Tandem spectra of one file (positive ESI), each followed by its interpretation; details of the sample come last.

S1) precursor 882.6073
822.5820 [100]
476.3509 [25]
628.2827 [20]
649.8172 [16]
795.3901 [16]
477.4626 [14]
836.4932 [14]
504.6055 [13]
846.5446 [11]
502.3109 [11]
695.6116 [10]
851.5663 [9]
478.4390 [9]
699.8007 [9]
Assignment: Ion formula probably C45H89NO13P+. This ion alone may not settle the call. It comes off at 19.1 min.

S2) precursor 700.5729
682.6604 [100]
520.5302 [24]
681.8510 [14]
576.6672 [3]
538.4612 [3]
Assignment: Ion formula probably C40H78NO8+. A better scan would help confirm this. Some main peaks are unassigned, so the spectrum may be mixed. It comes off at 19.1 min.

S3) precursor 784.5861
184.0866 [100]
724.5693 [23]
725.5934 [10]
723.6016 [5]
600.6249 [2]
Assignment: Ion formula probably C44H83NO8P+. It comes off at 19.2 min.

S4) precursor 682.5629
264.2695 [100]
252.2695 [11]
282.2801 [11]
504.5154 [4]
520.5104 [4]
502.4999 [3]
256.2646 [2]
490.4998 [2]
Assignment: Likely the lipid HexCer 34:1;O2 (C40H77NO8, [M+H-H2O]+). It comes off at 19.2 min.
Assigned peaks: 252.2695: C17H34N+ | 264.2695: C18H34N+ | 282.2801: C18H36NO+ | 504.5154: C34H66NO+

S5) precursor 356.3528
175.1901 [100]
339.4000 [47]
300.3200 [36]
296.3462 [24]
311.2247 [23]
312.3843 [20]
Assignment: The ion is C22H46NO2+. It comes off at 19.4 min.

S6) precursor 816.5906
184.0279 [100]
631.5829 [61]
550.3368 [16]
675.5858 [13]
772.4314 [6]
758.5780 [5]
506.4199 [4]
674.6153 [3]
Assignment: Ion formula probably C48H83NO7P+. A better scan would help confirm this. It comes off at 19.4 min.
Assigned peaks: 184.0279: C8H9O3P+• | 506.4199: C31H56NO4+ | 631.5829: C45H75O+ | 675.5858: C43H80O3P+

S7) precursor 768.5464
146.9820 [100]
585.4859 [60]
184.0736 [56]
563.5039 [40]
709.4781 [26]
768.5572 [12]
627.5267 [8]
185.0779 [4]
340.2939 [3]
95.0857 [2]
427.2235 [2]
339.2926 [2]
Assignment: Ion formula probably C43H77NO8P+. What was isolated is the M+2 isotope of that ion. It comes off at 19.5 min.

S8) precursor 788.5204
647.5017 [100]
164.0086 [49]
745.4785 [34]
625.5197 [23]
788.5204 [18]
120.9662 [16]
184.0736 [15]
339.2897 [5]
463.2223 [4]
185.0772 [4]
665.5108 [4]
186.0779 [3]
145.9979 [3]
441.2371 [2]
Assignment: Ion formula probably C43H76NNaO8P+. Class: Glycerophospholipids. It comes off at 19.5 min.
Assigned peaks: 164.0086: C2H8NNaO4P+ | 339.2897: C21H39O3+ | 463.2223: C23H37NaO6P+ | 625.5197: C41H69O4+ | 647.5017: C41H68NaO4+ | 745.4785: C41H71NaO8P+ (loss of C2H5N) | 788.5204: precursor

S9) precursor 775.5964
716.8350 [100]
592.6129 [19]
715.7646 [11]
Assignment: Ion formula probably C42H84N2O8P+. A better scan would help confirm this. Some main peaks are unassigned, so the spectrum may be mixed. It comes off at 19.5 min.

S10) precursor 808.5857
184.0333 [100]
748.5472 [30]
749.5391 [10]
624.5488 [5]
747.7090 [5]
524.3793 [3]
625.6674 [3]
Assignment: Ion formula probably C46H83NO8P+. It comes off at 19.6 min.

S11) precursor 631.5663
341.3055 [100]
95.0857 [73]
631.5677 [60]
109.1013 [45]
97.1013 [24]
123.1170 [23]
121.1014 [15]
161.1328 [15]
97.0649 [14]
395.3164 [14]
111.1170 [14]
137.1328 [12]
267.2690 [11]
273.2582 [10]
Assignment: Likely formula C41H76O5 ([M+H-H2O]+, ion C41H75O4+). Class: Glycerolipids. It comes off at 19.7 min.
Assigned peaks: 95.0857: C7H11+ | 97.0649: C6H9O+ | 97.1013: C7H13+ | 109.1013: C8H13+ | 111.1170: C8H15+ | 121.1014: C9H13+ | 123.1170: C9H15+ | 137.1328: C10H17+ | 161.1328: C12H17+ | 267.2690: C18H35O+ | 273.2582: C20H33+ | 341.3055: C21H41O3+ | 395.3164: C24H43O4+ | 631.5677: precursor

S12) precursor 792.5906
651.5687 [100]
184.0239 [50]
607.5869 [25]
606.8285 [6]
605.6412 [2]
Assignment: Ion formula probably C46H83NO7P+. A better scan would help confirm this. It comes off at 19.7 min.

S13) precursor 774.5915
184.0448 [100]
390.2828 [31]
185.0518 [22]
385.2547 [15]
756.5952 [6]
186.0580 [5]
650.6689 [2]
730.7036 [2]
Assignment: Ion formula probably C46H80NO8+. It comes off at 19.8 min.
Assigned peaks: 184.0448: C4H10NO7+

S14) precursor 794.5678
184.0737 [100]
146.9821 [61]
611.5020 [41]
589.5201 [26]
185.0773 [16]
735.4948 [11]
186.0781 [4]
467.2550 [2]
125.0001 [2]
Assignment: Ion formula probably C43H82NNaO8P+. Class: Glycerophospholipids. It comes off at 19.9 min.
Assigned peaks: 146.9821: C2H5NaO4P+ | 589.5201: C38H69O4+ | 735.4948: C40H73NaO8P+ (loss of C3H9N)

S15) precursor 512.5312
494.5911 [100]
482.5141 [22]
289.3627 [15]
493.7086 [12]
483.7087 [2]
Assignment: Reads as inorganic or metal-containing ion. It comes off at 19.9 min.

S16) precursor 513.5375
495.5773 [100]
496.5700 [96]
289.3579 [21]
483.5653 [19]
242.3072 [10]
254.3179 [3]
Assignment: Reads as inorganic or metal-containing ion. A better scan would help confirm this. It comes off at 19.9 min.

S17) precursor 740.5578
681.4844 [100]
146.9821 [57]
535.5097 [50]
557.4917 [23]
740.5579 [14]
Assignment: Tentatively the lipid PC O-32:1 (C40H80NO7P, [M+Na]+). It comes off at 20.0 min.
Assigned peaks: 146.9821: C2H5NaO4P+ | 535.5097: C35H67O3+ | 557.4917: C35H66NaO3+ | 681.4844: C37H71NaO7P+ (loss of C3H9N) | 740.5579: precursor

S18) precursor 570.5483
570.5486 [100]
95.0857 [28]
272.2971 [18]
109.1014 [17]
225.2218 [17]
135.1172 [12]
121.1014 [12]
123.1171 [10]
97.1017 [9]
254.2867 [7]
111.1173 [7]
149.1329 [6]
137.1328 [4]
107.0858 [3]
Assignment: Small ions: 149.1329 C11H17+, 137.1328 C10H17+, 135.1172 C10H15+, 123.1171 C9H15+, 121.1014 C9H13+, 111.1173 C8H15+, 109.1014 C8H13+, 107.0858 C8H11+, 97.1017 C7H13+, 95.0857 C7H11+. It comes off at 20.0 min.

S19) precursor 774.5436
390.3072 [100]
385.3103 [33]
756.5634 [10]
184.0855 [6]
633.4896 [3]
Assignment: Ion formula probably C45H77NO7P+. A better scan would help confirm this. It comes off at 20.0 min.

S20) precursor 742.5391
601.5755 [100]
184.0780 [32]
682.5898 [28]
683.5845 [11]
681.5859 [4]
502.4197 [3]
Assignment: Ion formula probably C41H77NO8P+. A better scan would help confirm this. It comes off at 20.1 min.

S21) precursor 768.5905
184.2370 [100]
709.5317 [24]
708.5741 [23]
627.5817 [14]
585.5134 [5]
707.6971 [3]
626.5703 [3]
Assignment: Ion formula probably C44H83NO7P+. Some main peaks are unassigned, so the spectrum may be mixed. It comes off at 20.1 min.

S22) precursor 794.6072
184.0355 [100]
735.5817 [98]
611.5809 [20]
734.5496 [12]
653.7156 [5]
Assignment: Ion formula probably C46H85NO7P+. It comes off at 20.2 min.

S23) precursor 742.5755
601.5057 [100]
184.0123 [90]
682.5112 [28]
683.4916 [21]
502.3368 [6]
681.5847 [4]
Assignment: Ion formula probably C42H81NO7P+. A better scan would help confirm this. It comes off at 20.2 min.

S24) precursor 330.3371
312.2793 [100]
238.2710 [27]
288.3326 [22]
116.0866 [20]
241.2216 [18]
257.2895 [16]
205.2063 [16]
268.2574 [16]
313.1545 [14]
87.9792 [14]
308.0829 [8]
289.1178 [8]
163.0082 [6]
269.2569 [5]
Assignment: Ion formula probably C20H44NO2+. Some main peaks are unassigned, so the spectrum may be mixed. It comes off at 20.2 min.

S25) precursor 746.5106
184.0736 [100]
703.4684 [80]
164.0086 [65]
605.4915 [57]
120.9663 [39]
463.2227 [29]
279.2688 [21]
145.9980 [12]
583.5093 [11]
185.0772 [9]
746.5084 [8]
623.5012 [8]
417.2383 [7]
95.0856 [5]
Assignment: Ion formula probably C41H74NNaO7P+. Class: Glycerophospholipids. A better scan would help confirm this. It comes off at 20.3 min.
Assigned peaks: 95.0856: C7H11+ | 145.9980: C2H6NNaO3P+ | 164.0086: C2H8NNaO4P+ | 279.2688: C19H35O+ | 417.2383: C19H39NaO6P+ | 463.2227: C23H37NaO6P+ | 583.5093: C39H67O3+ | 703.4684: C39H69NaO7P+ (loss of C2H5N) | 746.5084: precursor

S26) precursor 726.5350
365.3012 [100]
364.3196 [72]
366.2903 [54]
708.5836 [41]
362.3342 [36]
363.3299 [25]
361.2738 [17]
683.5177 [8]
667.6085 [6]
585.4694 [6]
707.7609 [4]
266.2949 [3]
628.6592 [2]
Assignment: Ion formula probably C41H75NO7P+. What was isolated is the M+2 isotope of that ion. It comes off at 20.3 min.

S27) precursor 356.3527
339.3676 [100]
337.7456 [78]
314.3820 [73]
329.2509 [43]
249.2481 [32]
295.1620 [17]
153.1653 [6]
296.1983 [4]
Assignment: The ion is C22H46NO2+. Some main peaks are unassigned, so the spectrum may be mixed. It comes off at 20.3 min.

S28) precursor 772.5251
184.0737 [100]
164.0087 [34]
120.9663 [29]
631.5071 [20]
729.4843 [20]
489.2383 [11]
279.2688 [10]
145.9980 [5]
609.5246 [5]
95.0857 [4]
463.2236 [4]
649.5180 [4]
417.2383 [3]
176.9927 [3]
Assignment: Ion formula probably C43H76NNaO7P+. Class: Glycerophospholipids. It comes off at 20.4 min.
Assigned peaks: 95.0857: C7H11+ | 145.9980: C2H6NNaO3P+ | 164.0087: C2H8NNaO4P+ | 279.2688: C19H35O+ | 489.2383: C25H39NaO6P+ | 631.5071: C41H68NaO3+ | 729.4843: C41H71NaO7P+ (loss of C2H5N)

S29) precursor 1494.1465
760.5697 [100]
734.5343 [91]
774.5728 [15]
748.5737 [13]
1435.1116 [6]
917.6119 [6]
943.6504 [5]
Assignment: Ion formula probably C80H164N2NaO16P2+. This ion alone may not settle the call. Some main peaks are unassigned, so the spectrum may be mixed. It comes off at 20.5 min.

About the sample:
Source: Homo sapiens
Instrument: LTQ Orbitrap Velos
Treatment: viral protein orf7b plasmid
Material: cells
Strain: HEK293T
Time: 48 h
Data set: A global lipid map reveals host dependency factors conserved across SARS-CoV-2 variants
